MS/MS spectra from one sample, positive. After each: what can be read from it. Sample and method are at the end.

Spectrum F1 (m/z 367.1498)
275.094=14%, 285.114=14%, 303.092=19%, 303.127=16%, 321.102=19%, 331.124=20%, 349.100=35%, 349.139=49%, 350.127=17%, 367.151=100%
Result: Ion formula C17H23N2O7+; adduct and structure open. This scan alone may not settle the call. RT 2.5 min.

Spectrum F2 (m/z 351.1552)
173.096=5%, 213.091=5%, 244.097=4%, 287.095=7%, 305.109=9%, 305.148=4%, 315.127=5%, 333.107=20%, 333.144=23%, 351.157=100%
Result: Ion formula C17H23N2O6+; adduct and structure open. This scan alone may not settle the call. RT 2.6 min.
Assigned peaks: 351.157 C17H23N2O6+ precursor | 333.144 C17H21N2O5+ (loss of H2O) | 244.097 C14H14NO3+ | 213.091 C14H13O2+ | 173.096 C12H13O+

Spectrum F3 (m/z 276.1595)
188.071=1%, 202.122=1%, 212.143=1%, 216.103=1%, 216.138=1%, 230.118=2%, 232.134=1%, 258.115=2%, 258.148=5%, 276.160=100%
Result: Ion formula C16H22NO3+; adduct and structure open. RT 2.6 min.
Ranked candidates for C16H21NO3 [M+H]+: O=C1CC2=C(CCCN3CCC4=CCC(O)CC423)CO1: 0.11 | Annotine, CC12CC34C5CCCN3CC=CC4(O)C1CC5OC2=O: 0.05 | Annotinine, CC1CC23C4CCCN2CC2OC2C13C1CC4OC1=O: 0.05 | none of these: 0.79
Assigned peaks: 276.160 C16H22NO3+ precursor | 232.134 C14H18NO2+ (loss of C2H4O) | 230.118 C14H16NO2+ (loss of C2H6O) | 216.138 C14H18NO+ (loss of C2H4O2) | 216.103 C13H14NO2+ (loss of C3H8O) | 212.143 C15H18N+ (loss of CH2O2 + H2O) | 202.122 C13H16NO+ (loss of C3H6O2) | 188.071 C11H10NO2+ (loss of C5H12O)

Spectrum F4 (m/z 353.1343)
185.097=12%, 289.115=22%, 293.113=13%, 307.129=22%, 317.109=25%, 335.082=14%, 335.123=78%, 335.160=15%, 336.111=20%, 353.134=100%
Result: Best ion formula, uncertain: C16H21N2O7+. RT 2.3 min.
Assigned peaks: 353.134 C16H21N2O7+ precursor | 307.129 C15H19N2O5+ (loss of CH2O2) | 293.113 C14H17N2O5+ (loss of C2H4O2) | 289.115 C12H19NO7+• | 185.097 C13H13O+

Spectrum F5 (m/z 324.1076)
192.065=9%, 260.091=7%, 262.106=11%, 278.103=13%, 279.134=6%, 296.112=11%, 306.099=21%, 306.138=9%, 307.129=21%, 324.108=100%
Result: Ion formula C15H18NO7+; adduct and structure open. RT 2.5 min.

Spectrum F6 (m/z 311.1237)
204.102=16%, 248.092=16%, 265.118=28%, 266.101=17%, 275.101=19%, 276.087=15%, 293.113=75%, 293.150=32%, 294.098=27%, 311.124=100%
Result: Ion C14H19N2O6+, likely [M+H]+ of C14H18N2O6; structure open. RT 2.3 min.
Assigned peaks: 311.124 C14H19N2O6+ precursor | 294.098 C14H16NO6+ (loss of NH3) | 293.113 C14H17N2O5+ (loss of H2O) | 276.087 C14H14NO5+ (loss of H2O + NH3) | 265.118 C13H17N2O4+ (loss of CH2O2) | 248.092 C13H14NO4+ (loss of CH5NO2) | 204.102 C12H14NO2+

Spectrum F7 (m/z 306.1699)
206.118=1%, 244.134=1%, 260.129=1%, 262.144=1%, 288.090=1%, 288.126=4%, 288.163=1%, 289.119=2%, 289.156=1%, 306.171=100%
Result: Best ion formula, uncertain: C17H24NO4+. RT 2.4 min.

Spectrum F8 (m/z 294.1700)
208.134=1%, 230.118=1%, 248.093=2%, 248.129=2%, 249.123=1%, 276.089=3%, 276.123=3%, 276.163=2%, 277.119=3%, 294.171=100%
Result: Best ion formula, uncertain: C16H24NO4+. RT 2.2 min.

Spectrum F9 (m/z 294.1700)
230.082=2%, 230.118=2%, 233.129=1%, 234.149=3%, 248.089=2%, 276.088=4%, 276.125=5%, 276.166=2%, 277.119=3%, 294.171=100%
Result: Ion formula C16H24NO4+; adduct and structure open. This scan alone may not settle the call. RT 2.6 min.

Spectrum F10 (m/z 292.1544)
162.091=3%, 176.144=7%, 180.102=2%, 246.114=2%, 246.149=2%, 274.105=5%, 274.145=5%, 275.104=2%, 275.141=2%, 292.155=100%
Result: Ion C16H22NO4+, likely [M+H]+ of C16H21NO4; structure open. RT 2.3 min.
Assigned peaks: 292.155 C16H22NO4+ precursor | 274.145 C16H20NO3+ (loss of H2O) | 246.149 C15H20NO2+ (loss of CH2O2) | 180.102 C10H14NO2+ | 176.144 C12H18N+ | 162.091 C10H12NO+

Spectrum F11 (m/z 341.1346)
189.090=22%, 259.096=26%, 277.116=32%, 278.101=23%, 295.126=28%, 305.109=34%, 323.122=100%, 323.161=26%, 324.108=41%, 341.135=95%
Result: Ion formula C15H21N2O7+; adduct and structure open. This scan alone may not settle the call. RT 2.3 min.
Assigned peaks: 341.135 C15H21N2O7+ precursor | 324.108 C15H18NO7+ (loss of NH3) | 189.090 C12H13O2+

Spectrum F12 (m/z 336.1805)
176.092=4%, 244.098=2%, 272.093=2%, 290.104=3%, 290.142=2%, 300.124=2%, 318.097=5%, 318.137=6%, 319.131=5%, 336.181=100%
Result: Best ion formula, uncertain: C18H26NO5+. This scan alone may not settle the call. RT 2.4 min.

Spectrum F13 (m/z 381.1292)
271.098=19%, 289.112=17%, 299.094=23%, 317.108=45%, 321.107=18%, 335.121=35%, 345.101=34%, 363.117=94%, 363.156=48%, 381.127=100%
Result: Not annotated. RT 2.4 min.

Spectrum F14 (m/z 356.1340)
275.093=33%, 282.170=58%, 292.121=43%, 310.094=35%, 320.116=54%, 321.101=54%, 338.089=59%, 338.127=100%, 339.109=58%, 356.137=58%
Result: Ion formula C16H22NO8+; adduct and structure open. This scan alone may not settle the call. RT 2.6 min.

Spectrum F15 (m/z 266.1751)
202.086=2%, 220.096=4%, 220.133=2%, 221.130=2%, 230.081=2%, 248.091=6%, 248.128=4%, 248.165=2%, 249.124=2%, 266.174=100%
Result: Precursor loses H2O to 248.165, C2H6O to 220.133. RT 2.4 min.

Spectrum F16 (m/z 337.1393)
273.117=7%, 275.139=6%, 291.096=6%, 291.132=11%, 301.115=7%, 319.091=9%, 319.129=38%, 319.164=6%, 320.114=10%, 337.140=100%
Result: Best ion formula, uncertain: C16H21N2O6+. RT 2.5 min.
Assigned peaks: 337.140 C16H21N2O6+ precursor | 320.114 C16H18NO6+ (loss of NH3) | 319.129 C16H19N2O5+ (loss of H2O) | 275.139 C15H19N2O3+ (loss of CH2O3)

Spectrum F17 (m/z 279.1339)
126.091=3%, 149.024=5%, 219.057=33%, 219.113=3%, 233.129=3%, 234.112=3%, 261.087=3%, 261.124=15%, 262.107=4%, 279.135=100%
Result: Ion formula C14H19N2O4+; adduct and structure open. This scan alone may not settle the call. RT 2.4 min.

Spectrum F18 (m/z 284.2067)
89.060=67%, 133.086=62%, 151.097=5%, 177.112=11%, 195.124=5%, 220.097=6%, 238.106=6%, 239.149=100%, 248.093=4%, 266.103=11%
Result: [M+NH4]+ of C12H26O6; best candidate, uncertain: 3,6,9,12,15-Pentaoxaheptadecan-1-ol, CCOCCOCCOCCOCCOCCO. Likely class: Organooxygen compounds. RT 2.5 min.
Ranked candidates for C12H26O6 [M+NH4]+: 3,6,9,12,15-Pentaoxaheptadecan-1-ol, CCOCCOCCOCCOCCOCCO: 0.52 | none of these: 0.48
Assigned peaks: 239.149 C10H23O6+ (loss of C2H7N) | 195.124 C8H19O5+ (loss of C4H11NO) | 151.097 C6H15O4+ | 133.086 C6H13O3+ | 89.060 C4H9O2+

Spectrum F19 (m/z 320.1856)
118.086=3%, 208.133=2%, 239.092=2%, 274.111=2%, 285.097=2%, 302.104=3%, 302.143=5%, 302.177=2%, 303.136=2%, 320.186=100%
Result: Best ion formula, uncertain: C18H26NO4+. RT 2.6 min.

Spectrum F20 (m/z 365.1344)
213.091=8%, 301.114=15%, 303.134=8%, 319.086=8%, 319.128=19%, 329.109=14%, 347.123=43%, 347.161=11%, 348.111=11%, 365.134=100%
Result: Best ion formula, uncertain: C17H21N2O7+. This scan alone may not settle the call. RT 2.3 min.

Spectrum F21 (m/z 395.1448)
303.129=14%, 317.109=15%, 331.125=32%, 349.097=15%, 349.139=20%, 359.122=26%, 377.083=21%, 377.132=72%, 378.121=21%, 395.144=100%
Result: Best ion formula, uncertain: C18H23N2O8+. This scan alone may not settle the call. RT 2.3 min.

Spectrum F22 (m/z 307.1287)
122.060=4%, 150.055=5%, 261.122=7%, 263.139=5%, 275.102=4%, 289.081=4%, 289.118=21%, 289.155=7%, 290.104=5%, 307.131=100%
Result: Precursor loses H2O to 289.118, CH4O to 275.102, CO2 to 263.139, CH2O2 to 261.122. Low-mass fragments fit 122.060 C7H8NO+. RT 2.5 min.

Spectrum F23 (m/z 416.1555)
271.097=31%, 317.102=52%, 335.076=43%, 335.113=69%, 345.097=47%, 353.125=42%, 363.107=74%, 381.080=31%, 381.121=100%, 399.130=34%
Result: Ion C18H26NO10+, likely [M+NH4]+ of C18H22O10; structure open. RT 2.5 min.
Assigned peaks: 363.107 C18H19O8+ (loss of 2 H2O + NH3) | 345.097 C18H17O7+ (loss of H9NO3) | 335.113 C17H19O7+ (loss of CH7NO3) | 335.076 C16H15O8+ (loss of C2H11NO2) | 317.102 C17H17O6+ (loss of CH9NO4) | 271.097 C16H15O4+

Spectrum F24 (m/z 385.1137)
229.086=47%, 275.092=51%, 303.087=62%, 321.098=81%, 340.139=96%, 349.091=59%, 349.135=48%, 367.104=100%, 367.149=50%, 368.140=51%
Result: Ion C17H21O10+, likely [M+H]+ of C17H20O10; structure open. RT 2.5 min.
Assigned peaks: 367.104 C17H19O9+ (loss of H2O) | 349.091 C17H17O8+ (loss of 2 H2O) | 303.087 C16H15O6+ (loss of CH6O4) | 275.092 C15H15O5+ | 229.086 C14H13O3+

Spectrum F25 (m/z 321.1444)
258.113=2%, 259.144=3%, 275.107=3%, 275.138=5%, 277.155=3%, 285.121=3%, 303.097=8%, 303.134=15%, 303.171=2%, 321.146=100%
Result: Ion formula C16H21N2O5+; adduct and structure open. This scan alone may not settle the call. RT 2.4 min.
Assigned peaks: 321.146 C16H21N2O5+ precursor | 303.134 C16H19N2O4+ (loss of H2O) | 277.155 C15H21N2O3+ (loss of CO2) | 275.138 C15H19N2O3+ (loss of CH2O2) | 259.144 C15H19N2O2+ (loss of CH2O3) | 258.113 C15H16NO3+ (loss of CH5NO2)

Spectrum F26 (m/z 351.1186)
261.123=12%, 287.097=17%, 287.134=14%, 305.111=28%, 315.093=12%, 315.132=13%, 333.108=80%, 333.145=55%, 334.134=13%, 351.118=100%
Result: Best ion formula, uncertain: C16H19N2O7+. Another ion of the same compound would help confirm this. RT 2.4 min.

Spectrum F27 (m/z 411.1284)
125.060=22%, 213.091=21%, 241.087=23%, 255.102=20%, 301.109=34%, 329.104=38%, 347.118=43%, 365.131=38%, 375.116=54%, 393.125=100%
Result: Low-mass fragments fit 125.060 C7H9O2+. RT 2.5 min.

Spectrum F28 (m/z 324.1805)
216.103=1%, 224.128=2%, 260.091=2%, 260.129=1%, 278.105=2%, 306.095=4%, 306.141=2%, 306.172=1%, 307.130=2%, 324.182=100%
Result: Best ion formula, uncertain: C17H26NO5+. This scan alone may not settle the call. RT 2.3 min.

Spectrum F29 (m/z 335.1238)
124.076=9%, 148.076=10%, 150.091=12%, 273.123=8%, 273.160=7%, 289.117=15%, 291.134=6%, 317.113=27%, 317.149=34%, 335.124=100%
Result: Best ion formula, uncertain: C16H19N2O6+. Another ion of the same compound would help confirm this. RT 2.2 min.
Assigned peaks: 335.124 C16H19N2O6+ precursor | 317.113 C16H17N2O5+ (loss of H2O) | 291.134 C15H19N2O4+ (loss of CO2) | 273.123 C15H17N2O3+ (loss of CH2O3) | 150.091 C9H12NO+ | 148.076 C9H10NO+ | 124.076 C7H10NO+

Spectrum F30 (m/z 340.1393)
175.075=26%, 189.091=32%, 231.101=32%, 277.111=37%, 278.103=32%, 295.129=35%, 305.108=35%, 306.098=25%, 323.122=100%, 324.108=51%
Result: Ion formula C16H22NO7+; adduct and structure open. RT 2.5 min.
Assigned peaks: 324.108 C15H18NO7+ (loss of CH4) | 306.098 C15H16NO6+ (loss of CH6O) | 278.103 C14H16NO5+ (loss of C2H6O2) | 231.101 C14H15O3+ | 189.091 C12H13O2+ | 175.075 C11H11O2+

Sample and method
Source given for the study: environmental samples
Instrument: Q Exactive
Study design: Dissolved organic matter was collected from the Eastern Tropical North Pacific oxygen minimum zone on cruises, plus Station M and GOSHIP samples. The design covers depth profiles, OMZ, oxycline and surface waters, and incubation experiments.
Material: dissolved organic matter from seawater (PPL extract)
Extract: solid phase extraction (PPL), methanol
Latitude and longitude as deposited: 18.50 N, 108.50 W
Setting: AMZ
Method: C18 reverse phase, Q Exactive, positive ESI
Dataset: Lab ETNP 2017 and 2018
